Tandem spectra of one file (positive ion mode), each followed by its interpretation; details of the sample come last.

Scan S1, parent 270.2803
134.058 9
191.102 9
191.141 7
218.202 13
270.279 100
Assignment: Best ion formula, uncertain: C17H36NO+. A better scan would help confirm this. Retention 9.9 min.

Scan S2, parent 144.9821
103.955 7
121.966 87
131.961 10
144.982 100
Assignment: Likely inorganic or metal-containing ion. Confidence 0.80. Retention 9.9 min.

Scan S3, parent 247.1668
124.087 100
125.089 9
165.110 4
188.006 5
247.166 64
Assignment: Composition C12H19N6+; not identified further. A better scan would help confirm this. Confidence 0.97. Retention 9.9 min.
Peaks: 247.166 precursor | 124.087 C6H10N3+

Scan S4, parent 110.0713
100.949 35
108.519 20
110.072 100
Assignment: Composition C5H8N3+; not identified further. A better scan would help confirm this. Retention 9.9 min.

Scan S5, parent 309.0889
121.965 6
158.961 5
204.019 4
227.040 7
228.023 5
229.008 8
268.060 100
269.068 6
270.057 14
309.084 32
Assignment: Best ion formula, uncertain: C17H14ClN4+. A better scan would help confirm this. Some main peaks are unassigned, so the spectrum may be mixed. Retention 9.9 min.

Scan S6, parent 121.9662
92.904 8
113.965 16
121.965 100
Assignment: Likely inorganic or metal-containing ion. A better scan would help confirm this. Confidence 0.70. Retention 10.0 min.

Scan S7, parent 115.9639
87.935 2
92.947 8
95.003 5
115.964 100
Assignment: Likely inorganic or metal-containing ion. A better scan would help confirm this. Confidence 0.75. Retention 10.0 min.

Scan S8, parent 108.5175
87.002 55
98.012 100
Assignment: Likely inorganic or metal-containing ion. A better scan would help confirm this. Confidence 0.78. Retention 10.0 min.

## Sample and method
Sample origin: Homo sapiens
MS platform: maXis
Preparation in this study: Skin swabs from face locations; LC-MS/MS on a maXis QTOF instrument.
Run details: material: facial skin swab; time: day 14, 24 hours after use; treatment: Colgate facial cleanser
Title: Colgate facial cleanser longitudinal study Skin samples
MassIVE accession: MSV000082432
